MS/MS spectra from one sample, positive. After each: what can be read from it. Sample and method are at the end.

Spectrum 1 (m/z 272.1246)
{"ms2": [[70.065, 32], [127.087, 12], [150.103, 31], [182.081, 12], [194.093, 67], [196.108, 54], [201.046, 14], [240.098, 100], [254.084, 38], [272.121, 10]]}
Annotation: Likely formula C11H17N3O5 ([M+H]+, ion C11H18N3O5+). RT = 0.5 min.
Annotated peaks: 240.098 = C10H14N3O4+ loss of CH4O; 196.108 = C9H14N3O2+ loss of C2H4O3; 194.093 = C9H12N3O2+ loss of C2H6O3; 182.081 = C9H12NO3+ loss of C2H6N2O2; 150.103 = C8H12N3+; 127.087 = C6H11N2O+; 70.065 = C4H8N+
Chance of each structure for C11H17N3O5 [M+H]+: COC(C)C(NC(Cc1cnc[nH]1)C(=O)O)C(=O)O (in silico) 14%; something else 86%

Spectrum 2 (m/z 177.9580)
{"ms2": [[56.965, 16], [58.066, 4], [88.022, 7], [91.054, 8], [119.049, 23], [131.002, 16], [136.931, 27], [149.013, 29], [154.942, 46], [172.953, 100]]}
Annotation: Likely inorganic or metal-containing ion. RT = 0.6 min

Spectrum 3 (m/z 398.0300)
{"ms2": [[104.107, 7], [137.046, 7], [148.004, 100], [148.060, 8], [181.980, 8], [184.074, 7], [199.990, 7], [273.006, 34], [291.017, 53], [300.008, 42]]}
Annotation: By mass alone: 137.046 C5H5N4O+, 104.107 C5H14NO+. Tentative formulas, best first: C16H14Cl2N3O5+ (87% of fragment height). RT = 0.3 min

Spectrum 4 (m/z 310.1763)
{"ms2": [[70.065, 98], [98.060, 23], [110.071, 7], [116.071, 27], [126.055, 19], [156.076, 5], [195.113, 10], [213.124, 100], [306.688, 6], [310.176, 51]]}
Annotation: [M+H]+ of C15H23N3O4; probably Pro-Pro-Pro, O=C(O)C1CCCN1C(=O)C1CCCN1C(=O)C1CCCN1 or a near isomer. Likely class: Polypeptides. RT = 0.5 min.
Annotated peaks: 310.176 = precursor; 213.124 = C10H17N2O3+ loss of C5H7NO; 195.113 = C10H15N2O2+; 156.076 = C6H10N3O2+; 126.055 = C6H8NO2+; 116.071 = C5H10NO2+; 110.071 = C5H8N3+; 98.060 = C5H8NO+; 70.065 = C4H8N+
Chance of each structure for C15H23N3O4 [M+H]+: Pro-Pro-Pro, O=C(O)C1CCCN1C(=O)C1CCCN1C(=O)C1CCCN1 78%; something else 22%

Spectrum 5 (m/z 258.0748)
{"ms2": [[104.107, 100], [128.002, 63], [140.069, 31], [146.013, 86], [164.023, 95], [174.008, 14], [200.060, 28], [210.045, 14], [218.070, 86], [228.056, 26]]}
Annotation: By mass alone: 104.107 C5H14NO+. Commonly read as 104.107 (choline), though other structures fit. RT = 0.5 min

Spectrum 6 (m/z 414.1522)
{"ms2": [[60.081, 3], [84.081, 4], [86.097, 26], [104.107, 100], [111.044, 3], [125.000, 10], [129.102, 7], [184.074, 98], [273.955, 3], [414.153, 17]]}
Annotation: Tentative composition C15H29NO10P+. Likely class: Glycerophospholipids. RT = 0.4 min.
Annotated peaks: 414.153 = precursor; 184.074 = C5H15NO4P+; 125.000 = C2H6O4P+; 104.107 = C5H14NO+; 86.097 = C5H12N+

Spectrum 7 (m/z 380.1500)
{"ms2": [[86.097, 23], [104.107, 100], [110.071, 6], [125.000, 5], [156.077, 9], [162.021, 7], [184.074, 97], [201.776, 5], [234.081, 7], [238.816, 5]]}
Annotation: By mass alone: 156.077 C6H10N3O2+, 110.071 C5H8N3+, 104.107 C5H14NO+, 86.097 C5H12N+. Commonly read as 104.107 (choline), though other structures fit. RT = 0.5 min

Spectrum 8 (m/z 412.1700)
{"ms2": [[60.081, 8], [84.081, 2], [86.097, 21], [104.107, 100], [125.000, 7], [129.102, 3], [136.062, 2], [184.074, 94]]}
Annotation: By mass alone: 104.107 C5H14NO+, 86.097 C5H12N+, 60.081 C3H10N+. Commonly read as 104.107 (choline), though other structures fit. RT = 0.4 min

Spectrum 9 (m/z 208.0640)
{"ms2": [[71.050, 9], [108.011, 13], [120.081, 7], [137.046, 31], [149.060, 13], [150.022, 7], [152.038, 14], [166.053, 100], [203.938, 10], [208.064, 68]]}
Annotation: Mass differences fit C2H2O to 166.053. By mass alone: 120.081 C8H10N+, 71.050 C4H7O+. RT = 0.5 min

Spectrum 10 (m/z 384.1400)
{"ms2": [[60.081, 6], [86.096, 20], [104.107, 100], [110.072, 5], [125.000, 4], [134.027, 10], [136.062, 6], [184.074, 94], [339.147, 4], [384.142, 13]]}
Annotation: Tentatively the lipid LPC 6:2;O2 (C14H26NO9P, [M+H]+). RT = 0.4 min.
Annotated peaks: 384.142 = precursor; 184.074 = C5H15NO4P+; 125.000 = C2H6O4P+; 104.107 = C5H14NO+; 86.096 = C5H12N+; 60.081 = C3H10N+

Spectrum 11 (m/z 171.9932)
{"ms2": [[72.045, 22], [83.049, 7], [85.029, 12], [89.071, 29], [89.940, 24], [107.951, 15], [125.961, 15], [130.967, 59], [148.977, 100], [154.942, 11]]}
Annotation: Likely inorganic or metal-containing ion. RT = 0.6 min

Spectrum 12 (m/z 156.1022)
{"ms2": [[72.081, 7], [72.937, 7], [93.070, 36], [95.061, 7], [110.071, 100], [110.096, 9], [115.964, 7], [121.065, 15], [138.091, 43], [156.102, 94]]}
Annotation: Tentative composition C8H14NO2+. This spectrum alone may not be enough to confirm it. RT = 0.4 min

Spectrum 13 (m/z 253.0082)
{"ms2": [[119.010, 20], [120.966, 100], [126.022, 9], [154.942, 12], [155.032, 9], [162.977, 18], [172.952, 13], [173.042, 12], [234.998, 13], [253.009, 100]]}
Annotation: The ion is C5H11NaO8P+. RT = 0.3 min

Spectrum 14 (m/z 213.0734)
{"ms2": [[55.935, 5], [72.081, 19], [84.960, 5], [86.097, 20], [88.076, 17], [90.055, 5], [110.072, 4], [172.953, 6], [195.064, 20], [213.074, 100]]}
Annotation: Mass differences fit H2O to 195.064. By mass alone: 90.055 C3H8NO2+. RT = 0.5 min

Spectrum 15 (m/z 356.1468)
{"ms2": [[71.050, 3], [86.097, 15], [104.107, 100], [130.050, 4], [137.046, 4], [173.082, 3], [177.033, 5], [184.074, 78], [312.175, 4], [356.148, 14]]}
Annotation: Tentatively the lipid LPC 5:1;O (C13H26NO8P, [M+H]+). RT = 0.4 min.
Annotated peaks: 356.148 = precursor; 184.074 = C5H15NO4P+; 130.050 = C5H8NO3+; 104.107 = C5H14NO+; 86.097 = C5H12N+

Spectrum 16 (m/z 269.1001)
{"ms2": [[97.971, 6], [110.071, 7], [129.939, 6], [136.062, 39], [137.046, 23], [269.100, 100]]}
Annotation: By mass alone: 137.046 C5H5N4O+, 136.062 C5H6N5+, 110.071 C5H8N3+. Commonly read as 136.062 (protonated adenine), 110.071 (histidine immonium), though other structures fit. Tentative formulas, best first: C9H13N6O4+ (74% of fragment height). RT = 0.6 min

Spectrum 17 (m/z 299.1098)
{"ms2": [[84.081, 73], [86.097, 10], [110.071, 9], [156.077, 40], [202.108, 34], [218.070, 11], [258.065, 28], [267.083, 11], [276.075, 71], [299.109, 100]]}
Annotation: Tentative composition C10H23N2O4S2+. Another ion of the same compound would help confirm this. RT = 0.5 min.
Annotated peaks: 299.109 = precursor; 267.083 = C9H19N2O3S2+ loss of CH4O; 202.108 = C9H16NO4+ loss of CH7NS2; 86.097 = C5H12N+; 84.081 = C5H10N+

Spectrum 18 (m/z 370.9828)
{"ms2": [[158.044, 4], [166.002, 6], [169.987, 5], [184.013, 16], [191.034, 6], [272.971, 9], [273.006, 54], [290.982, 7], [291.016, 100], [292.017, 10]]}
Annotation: Likely inorganic or metal-containing ion. This scan alone may not settle the call. RT = 0.3 min

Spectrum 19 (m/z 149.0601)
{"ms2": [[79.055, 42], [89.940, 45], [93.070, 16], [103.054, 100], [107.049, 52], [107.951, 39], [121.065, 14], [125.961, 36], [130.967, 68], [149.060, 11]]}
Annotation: Likely formula C9H8O2 ([M+H]+, ion C9H9O2+). RT = 0.5 min.
Annotated peaks: 149.060 = precursor; 121.065 = C8H9O+ loss of CO; 107.049 = C7H7O+ loss of C2H2O; 103.054 = C8H7+ loss of CH2O2; 93.070 = C7H9+ loss of C2O2; 79.055 = C6H7+ loss of C3H2O2

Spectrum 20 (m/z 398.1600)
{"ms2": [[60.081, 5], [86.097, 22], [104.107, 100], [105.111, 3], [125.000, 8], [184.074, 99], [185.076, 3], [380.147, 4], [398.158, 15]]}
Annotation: By mass alone: 104.107 C5H14NO+, 86.097 C5H12N+, 60.081 C3H10N+. Commonly read as 104.107 (choline), though other structures fit. RT = 0.4 min

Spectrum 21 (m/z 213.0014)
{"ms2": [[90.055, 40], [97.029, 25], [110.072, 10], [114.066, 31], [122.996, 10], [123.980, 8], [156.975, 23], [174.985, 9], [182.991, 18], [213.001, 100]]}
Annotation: Mass differences fit CH2O to 182.991. RT = 0.3 min

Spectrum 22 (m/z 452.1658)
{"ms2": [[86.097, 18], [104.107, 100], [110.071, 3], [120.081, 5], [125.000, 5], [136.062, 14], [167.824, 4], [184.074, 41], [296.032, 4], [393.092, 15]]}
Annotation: Mass differences fit C3H9N to 393.092. By mass alone: 136.062 C5H6N5+, 104.107 C5H14NO+, 86.097 C5H12N+. Commonly read as 104.107 (choline), though other structures fit. RT = 0.5 min

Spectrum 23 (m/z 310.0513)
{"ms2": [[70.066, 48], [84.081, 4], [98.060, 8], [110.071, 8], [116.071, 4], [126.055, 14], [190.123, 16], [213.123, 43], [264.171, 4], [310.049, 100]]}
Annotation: By mass alone: 126.055 C6H8NO2+, 110.071 C5H8N3+, 98.060 C5H8NO+, 84.081 C5H10N+, 70.066 C4H8N+. Commonly read as 110.071 (histidine immonium), 70.066 (proline immonium), though other structures fit. RT = 0.5 min

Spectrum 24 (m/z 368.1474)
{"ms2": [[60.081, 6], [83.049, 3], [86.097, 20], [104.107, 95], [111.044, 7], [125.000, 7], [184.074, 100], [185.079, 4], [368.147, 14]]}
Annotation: Tentative composition C14H27NO8P+. Another ion of the same compound would help confirm this. RT = 0.4 min.
Annotated peaks: 368.147 = precursor; 184.074 = C5H15NO4P+; 125.000 = C2H6O4P+; 111.044 = C6H7O2+; 104.107 = C5H14NO+; 86.097 = C5H12N+; 60.081 = C3H10N+

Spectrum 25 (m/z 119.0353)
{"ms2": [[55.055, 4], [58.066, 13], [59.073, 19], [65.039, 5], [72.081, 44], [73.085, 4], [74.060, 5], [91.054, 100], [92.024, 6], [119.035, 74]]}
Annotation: The ion is C5H3N4+. Another ion of the same compound would help confirm this. RT = 0.3 min

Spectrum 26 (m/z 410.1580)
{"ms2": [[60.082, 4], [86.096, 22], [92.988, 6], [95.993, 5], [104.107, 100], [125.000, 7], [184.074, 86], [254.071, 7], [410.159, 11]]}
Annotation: By mass alone: 104.107 C5H14NO+, 86.096 C5H12N+. Commonly read as 104.107 (choline), though other structures fit. RT = 0.6 min

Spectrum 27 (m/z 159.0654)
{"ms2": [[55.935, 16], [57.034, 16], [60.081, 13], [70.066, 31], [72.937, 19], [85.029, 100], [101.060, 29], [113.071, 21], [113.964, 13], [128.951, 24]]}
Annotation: By mass alone: 113.071 C5H9N2O+, 101.060 C5H9O2+, 85.029 C4H5O2+, 57.034 C3H5O+. Commonly read as 85.029 (the acylcarnitine marker), though other structures fit. RT = 0.4 min

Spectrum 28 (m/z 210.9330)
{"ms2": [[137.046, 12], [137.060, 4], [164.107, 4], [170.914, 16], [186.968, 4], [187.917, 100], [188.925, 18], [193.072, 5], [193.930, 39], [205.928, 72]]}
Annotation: Likely inorganic or metal-containing ion. RT = 0.5 min

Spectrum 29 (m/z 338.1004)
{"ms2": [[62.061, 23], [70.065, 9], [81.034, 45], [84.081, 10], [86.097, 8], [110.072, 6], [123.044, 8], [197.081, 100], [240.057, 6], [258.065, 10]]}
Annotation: Likely formula C12H20NO8P ([M+H]+, ion C12H21NO8P+). RT = 0.5 min.
Annotated peaks: 258.065 = C11H15O5P+•; 197.081 = C10H13O4+; 123.044 = C7H7O2+; 86.097 = C5H12N+; 84.081 = C5H10N+; 81.034 = C5H5O+; 70.065 = C4H8N+; 62.061 = C2H8NO+
Chance of each structure for C12H20NO8P [M+H]+: NCCOP(=O)(O)OCC(O)COC(=O)CCc1ccco1 (in silico) 10%; NCCOP(=O)(O)OCC(CO)OC(=O)CCc1ccco1 (in silico) 6%; something else 84%

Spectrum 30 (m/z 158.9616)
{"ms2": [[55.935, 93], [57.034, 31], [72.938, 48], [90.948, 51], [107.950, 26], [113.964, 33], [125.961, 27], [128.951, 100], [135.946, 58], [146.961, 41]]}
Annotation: Likely inorganic or metal-containing ion. RT = 0.6 min

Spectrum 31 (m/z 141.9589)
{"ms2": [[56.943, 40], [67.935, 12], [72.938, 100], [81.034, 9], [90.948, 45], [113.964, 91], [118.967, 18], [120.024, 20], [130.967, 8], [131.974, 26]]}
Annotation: Likely inorganic or metal-containing ion. RT = 0.5 min

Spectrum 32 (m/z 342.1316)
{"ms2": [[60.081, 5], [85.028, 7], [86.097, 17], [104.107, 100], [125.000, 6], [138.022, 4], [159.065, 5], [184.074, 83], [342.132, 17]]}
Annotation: Likely formula C12H24NO8P ([M+H]+, ion C12H25NO8P+). Likely class: Glycerophospholipids. RT = 0.3 min.
Annotated peaks: 342.132 = precursor; 184.074 = C5H15NO4P+; 159.065 = C7H11O4+; 125.000 = C2H6O4P+; 104.107 = C5H14NO+; 86.097 = C5H12N+; 85.028 = C4H5O2+; 60.081 = C3H10N+
Chance of each structure: CC(=O)OCC(COP(=O)([O-])OCC[N+](C)(C)C)OC(C)=O as [M+H]+ 48%; CC(=O)OC(C)C(=O)OCCOP(=O)(O)OCC[N+](C)(C)C as [M+H]+ 6%; something else 46%

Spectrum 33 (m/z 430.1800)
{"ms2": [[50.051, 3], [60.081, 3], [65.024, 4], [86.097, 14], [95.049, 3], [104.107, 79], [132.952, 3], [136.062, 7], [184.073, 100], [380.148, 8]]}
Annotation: Tentative formulas, best first: C22H28N3O4S+ (76% of fragment height). If right, neutral C22H27N3O4S, [M+H]+. If C22H28N3O4S+: fragment formulas: 104.107 C5H14NO+, 86.097 C5H12N+. RT = 0.5 min

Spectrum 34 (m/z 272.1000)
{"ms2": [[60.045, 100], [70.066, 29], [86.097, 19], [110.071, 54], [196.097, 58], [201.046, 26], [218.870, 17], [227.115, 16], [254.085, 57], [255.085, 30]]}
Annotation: By mass alone: 110.071 C5H8N3+, 86.097 C5H12N+, 70.066 C4H8N+, 60.045 C2H6NO+. Commonly read as 110.071 (histidine immonium), 86.097 (leucine or isoleucine immonium), 70.066 (proline immonium), though other structures fit. RT = 0.5 min

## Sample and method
Source: Mus musculus
Acquired on: Q Exactive
Preparation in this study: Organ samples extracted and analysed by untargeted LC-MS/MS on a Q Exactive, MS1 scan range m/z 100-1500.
Sex: female
Material: heart
Data set: ABX 3D Mouse Plates 22-28
Keywords: 3DMouse
Repository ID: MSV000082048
